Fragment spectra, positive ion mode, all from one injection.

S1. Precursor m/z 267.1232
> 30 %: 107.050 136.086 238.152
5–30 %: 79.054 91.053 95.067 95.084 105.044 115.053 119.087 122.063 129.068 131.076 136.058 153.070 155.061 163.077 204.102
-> Ion formula C14H19O5+; adduct and structure open. A better scan would help confirm this. Some main peaks are unassigned, so the spectrum may be mixed. Retention time: 2.5 min.

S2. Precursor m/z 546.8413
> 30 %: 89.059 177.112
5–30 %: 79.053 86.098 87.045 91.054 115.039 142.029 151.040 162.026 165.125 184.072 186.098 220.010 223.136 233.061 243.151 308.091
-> Low-mass fragments fit 115.039 C5H7O3+, 91.054 C7H7+, 89.059 C4H9O2+, 87.045 C4H7O2+. Retention time: 2.5 min.

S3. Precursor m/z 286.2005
> 30 %: 85.028 [C4H5O2+]
5–30 %: 91.055 [C7H7+ (C8H21NO4 lost)] 97.014 129.077 132.076 227.127 [C12H19O4+ (C3H9N lost)] 286.200 [C15H28NO4+ (precursor)]
≤ 5 %: 84.077 87.025 93.069 [C7H9+ (C8H19NO4 lost)] 100.083 103.051 116.056 121.066 129.052 156.146 158.127 175.076
-> Ion formula probably C15H28NO4+. Estimated probability 0.80. Retention time: 2.5 min.

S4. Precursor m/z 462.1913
> 30 %: 84.045 [C4H6NO+] 85.041 86.097 [C5H12N+] 125.001 130.049 [C5H8NO3+] 131.048 [C9H7O+]
5–30 %: 76.022 [C2H6NS+] 79.055 [C6H7+] 86.990 [C3H3OS+] 91.053 95.084 [C7H11+] 116.017 [C4H6NOS+] 116.063 162.022 [C5H8NO3S+] 177.031 179.050 184.074 [C4H14N3O3S+] 231.044
-> Likely formula C19H31N3O8S ([M+H]+, ion C19H32N3O8S+). Estimated probability 0.73. Retention time: 2.5 min.

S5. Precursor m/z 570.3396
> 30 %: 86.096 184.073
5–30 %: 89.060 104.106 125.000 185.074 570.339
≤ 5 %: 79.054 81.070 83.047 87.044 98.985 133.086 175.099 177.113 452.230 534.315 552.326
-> Tentative formulas, best first: C31H49NNaO7+ (score 0.29, explains 93%). Low-mass fragments fit 104.106 C5H14NO+, 89.060 C4H9O2+, 86.096 C5H12N+. Retention time: 2.5 min.

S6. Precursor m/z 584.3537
> 30 %: 86.097 [C5H12N+] 104.106 [C5H14NO+] 125.000 [C2H6O4P+] 184.074 [C5H15NO4P+]
5–30 %: 87.043 [C4H7O2+] 89.061 91.053 [C7H7+] 98.984 [H4O4P+] 105.073 107.049 [C7H7O+] 133.087 [C6H13O3+] 156.080 [C11H10N+] 181.092 412.211 [C17H35NO8P+ (C10H20O2 lost)] 566.349 [C27H53NO9P+ (H2O lost)] 584.352 [C27H55NO10P+ (precursor)]
≤ 5 %: 102.004 516.309 [C26H47NO7P+ (CH8O3 lost)]
-> Tentatively the lipid PC 19:0;O2 (C27H54NO10P, [M+H]+). Estimated probability 0.62. Retention time: 2.7 min.

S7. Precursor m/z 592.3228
> 30 %: 86.097 [C5H12N+] 125.000 [C2H6O4P+] 184.074 [C5H15NO4P+]
5–30 %: 104.108 [C5H14NO+] 185.078 590.311
≤ 5 %: 79.053 81.070 89.059 [C4H9O2+] 91.053 93.070 95.049 98.983 [H4O4P+] 119.086 [C9H11+] 123.056 135.079 137.045 258.111
-> Tentatively 2-(prostaglandin H2)-glycero-3-phosphocholine, CCCCCC(O)C=CC1C2CC(OO2)C1CC=CCCCC(=O)OC(CO)COP(=O)([O-])OCC[N+](C)(C)C or a related isomer (C28H50NO10P, [M+H]+). Estimated probability 0.51. Retention time: 2.7 min.
Ranked candidates for C28H50NO10P [M+H]+: 2-(prostaglandin H2)-glycero-3-phosphocholine, CCCCCC(O)C=CC1C2CC(OO2)C1CC=CCCCC(=O)OC(CO)COP(=O)([O-])OCC[N+](C)(C)C: 0.16; 2-(prostaglandin E2)-glycero-3-phosphocholine, CCCCCC(O)C=CC1C(O)CC(=O)C1CC=CCCCC(=O)OC(CO)COP(=O)([O-])OCC[N+](C)(C)C: 0.12; something else: 0.72

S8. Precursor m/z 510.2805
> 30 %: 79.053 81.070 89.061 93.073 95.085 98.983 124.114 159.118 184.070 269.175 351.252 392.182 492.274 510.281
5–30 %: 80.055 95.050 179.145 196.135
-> Low-mass fragments fit 95.085 C7H11+, 95.050 C6H7O+, 81.070 C6H9+. Retention time: 2.7 min.

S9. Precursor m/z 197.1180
> 30 %: 79.054 [C6H7+ (C5H10O3 lost)] 85.028 [C4H5O2+ (C7H12O lost)] 91.054 [C7H7+ (C4H10O3 lost)] 95.084 105.071 [C8H9+ (C3H8O3 lost)] 123.081 [C8H11O+ (C3H6O2 lost)]
5–30 %: 81.029 93.069 94.044 98.066 105.044 112.999 119.086 [C9H11+ (C2H6O3 lost)] 131.053 137.094 141.067 165.097 178.119
-> Ion formula probably C11H17O3+. Estimated probability 0.89. Retention time: 2.8 min.

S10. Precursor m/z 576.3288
> 30 %: 86.096 [C5H12N+] 104.107 [C5H14NO+] 125.000 [C2H6O4P+] 184.074 [C5H15NO4P+]
5–30 %: 79.055 [C6H7+] 98.984 [H4O4P+] 185.077
≤ 5 %: 81.070 83.048 87.099 91.053 93.068 105.071 121.098 147.083 166.062 558.322 576.326 [C28H51NO9P+ (precursor)]
-> Likely formula C28H50NO9P ([M+H]+, ion C28H51NO9P+). Estimated probability 0.94. Retention time: 2.8 min.

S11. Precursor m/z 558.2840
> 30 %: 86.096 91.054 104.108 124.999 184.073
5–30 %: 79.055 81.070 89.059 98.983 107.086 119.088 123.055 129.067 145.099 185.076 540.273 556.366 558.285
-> Precursor loses H2O to 540.273. Low-mass fragments fit 107.086 C8H11+, 104.108 C5H14NO+, 91.054 C7H7+, 89.059 C4H9O2+, 86.096 C5H12N+, 81.070 C6H9+, 79.055 C6H7+. Retention time: 2.8 min.

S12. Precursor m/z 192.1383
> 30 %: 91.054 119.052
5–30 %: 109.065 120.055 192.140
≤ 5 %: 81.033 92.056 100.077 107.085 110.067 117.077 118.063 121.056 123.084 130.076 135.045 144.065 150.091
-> Ion formula C12H18NO+; adduct and structure open. A better scan would help confirm this. Some main peaks are unassigned, so the spectrum may be mixed. Retention time: 2.9 min.

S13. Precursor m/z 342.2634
> 30 %: 85.028 [C4H5O2+]
5–30 %: 79.054 [C6H7+] 81.070 [C6H9+] 91.056 93.073 95.084 97.065 [C6H9O+] 105.072 117.074 129.070 [C10H9+] 240.232 [C15H30NO+ (C4H6O3 lost)] 241.233 258.119
≤ 5 %: 85.103 105.031 132.894 154.062 342.261 [C19H36NO4+ (precursor)]
-> Ion formula probably C19H36NO4+. Likely class: Fatty Acyls. Estimated probability 0.84. Retention time: 2.9 min.

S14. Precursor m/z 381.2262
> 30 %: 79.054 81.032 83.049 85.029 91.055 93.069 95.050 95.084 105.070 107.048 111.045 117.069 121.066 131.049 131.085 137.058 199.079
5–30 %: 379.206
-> Low-mass fragments fit 131.085 C10H11+, 121.066 C8H9O+, 105.070 C8H9+, 95.050 C6H7O+, 93.069 C7H9+, 91.055 C7H7+, 85.029 C4H5O2+, 79.054 C6H7+. Retention time: 2.9 min.

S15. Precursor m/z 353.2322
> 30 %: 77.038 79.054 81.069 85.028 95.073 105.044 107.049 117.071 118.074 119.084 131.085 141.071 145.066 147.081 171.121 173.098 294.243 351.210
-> Likely formula C20H32O5 ([M+H]+, ion C20H33O5+). Retention time: 3.0 min.

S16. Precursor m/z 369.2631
> 30 %: 79.054 [C6H7+] 81.069 [C6H9+] 85.028 [C4H5O2+] 91.055 [C7H7+] 93.070 [C7H9+] 105.071 [C8H9+] 277.217 [C18H29O2+ (C3H8O3 lost)] 351.254 [C21H35O4+ (H2O lost)] 367.245
5–30 %: 81.034 [C5H5O+] 95.085 [C7H11+] 105.044 117.069 [C9H9+] 119.083 121.066 128.062 [C10H8+•] 141.070 [C11H9+] 151.110 [C10H15O+]
-> Likely formula C21H36O5 ([M+H]+, ion C21H37O5+). Estimated probability 0.78. Retention time: 3.0 min.

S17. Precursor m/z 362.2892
> 30 %: 79.054 [C6H7+] 81.071 [C6H9+] 83.085 [C6H11+] 85.028 [C4H5O2+] 91.054 [C7H7+] 93.069 [C7H9+] 95.087 105.071 [C8H9+] 107.085 [C8H11+] 109.101 [C8H13+] 117.070 [C9H9+] 119.085 [C9H11+] 131.086 [C10H11+] 149.133 [C11H17+] 155.107 [C9H15O2+] 187.132 [C10H19O3+ (C9H21NO2 lost)]
5–30 %: 277.217 [C18H29O2+ (CH11NO3 lost)] 309.246
-> Likely the lipid FA 18:1;O3 methyl ester (C19H36O5, [M+NH4]+). Estimated probability 0.76. Retention time: 3.0 min.

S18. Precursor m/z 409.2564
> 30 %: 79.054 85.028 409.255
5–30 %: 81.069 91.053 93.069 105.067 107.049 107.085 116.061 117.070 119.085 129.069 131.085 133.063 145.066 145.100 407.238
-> Tentative formulas, best first: C21H38NaO6+ (score 0.15, explains 91%). Low-mass fragments fit 131.085 C10H11+, 119.085 C9H11+, 117.070 C9H9+, 107.085 C8H11+, 93.069 C7H9+, 85.028 C4H5O2+, 81.069 C6H9+, 79.054 C6H7+. Retention time: 3.1 min.

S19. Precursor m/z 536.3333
> 30 %: 86.096 [C5H12N+] 104.107 [C5H14NO+] 124.999 [C2H6O4P+] 184.073 [C5H15NO4P+]
5–30 %: 98.984 [H4O4P+] 185.077 536.334 [C26H51NO8P+ (precursor)]
≤ 5 %: 79.054 81.070 83.084 87.098 95.085 105.110 123.056 166.063 258.111 518.326 534.317
-> Likely formula C26H50NO8P ([M+H]+, ion C26H51NO8P+). Estimated probability 0.99. Retention time: 3.1 min.

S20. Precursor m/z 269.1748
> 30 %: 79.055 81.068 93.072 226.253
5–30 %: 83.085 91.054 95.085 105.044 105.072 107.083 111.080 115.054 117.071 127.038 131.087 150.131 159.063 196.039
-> Ion formula C15H25O4+; adduct and structure open. Some main peaks are unassigned, so the spectrum may be mixed. Retention time: 3.1 min.

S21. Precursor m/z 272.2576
> 30 %: 226.252 [C15H32N+ (CH2O2 lost)]
5–30 %: 79.054 [C6H7+ (C10H27NO2 lost)] 81.071 86.095 95.049 [C6H7O+ (C10H27NO lost)] 105.043 105.066 111.045 128.064 149.007 150.989 153.067 155.082 193.053 211.062 227.257 239.050 254.081
-> Tentatively 3-methyl-2-(undecylamino)butanoic acid, CCCCCCCCCCCNC(C(=O)O)C(C)C or a related isomer (C16H33NO2, [M+H]+). Estimated probability 0.64. Retention time: 3.1 min.
Ranked candidates for C16H33NO2 [M+H]+: 2-(decylamino)-3-methylpentanoic acid, CCCCCCCCCCNC(C(=O)O)C(C)CC: 0.10; 3-methyl-2-(undecylamino)butanoic acid, CCCCCCCCCCCNC(C(=O)O)C(C)C: 0.05; something else: 0.85

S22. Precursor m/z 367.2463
> 30 %: 79.055 [C6H7+] 81.069 [C6H9+] 85.028 [C4H5O2+] 91.054 [C7H7+]
5–30 %: 81.033 [C5H5O+] 85.064 [C5H9O+] 93.069 [C7H9+] 95.086 [C7H11+] 105.044 105.071 107.048 [C7H7O+] 109.102 [C8H13+] 121.101 [C9H13+] 131.087 293.214 308.262 365.226 367.243
-> Ion formula C21H35O5+; adduct and structure open. A better scan would help confirm this. Estimated probability 0.95. Retention time: 3.1 min.

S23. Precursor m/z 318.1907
> 30 %: 105.069 [C8H9+] 113.060 [C6H9O2+]
5–30 %: 81.070 [C6H9+] 85.028 [C4H5O2+] 91.056 93.068 95.083 107.084 109.099 117.069 [C9H9+] 119.088 128.061 131.085 [C10H11+ (C5H17NO6 lost)] 165.092 [C10H13O2+ (C5H15NO4 lost)] 167.108 298.280
≤ 5 %: 142.079 195.078
-> Ion formula probably C15H28NO6+. A better scan would help confirm this. Estimated probability 0.75. Retention time: 3.1 min.

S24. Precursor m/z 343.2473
> 30 %: 79.055 [C6H7+] 81.033 [C5H5O+] 81.070 [C6H9+] 83.049 [C5H7O+] 83.086 [C6H11+] 91.053 93.070 [C7H9+] 95.085 [C7H11+] 105.070 [C8H9+] 107.086 [C8H11+] 109.101 [C8H13+] 155.105 193.123 293.210 [C18H29O3+ (CH6O2 lost)]
5–30 %: 85.027 95.051 119.085 [C9H11+] 125.097 [C8H13O+]
-> Likely formula C19H34O5 ([M+H]+, ion C19H35O5+). Estimated probability 0.83. Retention time: 3.1 min.

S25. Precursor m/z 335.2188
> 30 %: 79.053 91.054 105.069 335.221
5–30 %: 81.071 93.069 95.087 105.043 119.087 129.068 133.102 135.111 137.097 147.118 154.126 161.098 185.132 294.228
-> Ion formula probably C18H32NaO4+. A better scan would help confirm this. Retention time: 3.2 min.

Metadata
Species: Mus musculus
Mass spectrometer: maXis
Health: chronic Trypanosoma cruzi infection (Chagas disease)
Material: heart tissue
Study: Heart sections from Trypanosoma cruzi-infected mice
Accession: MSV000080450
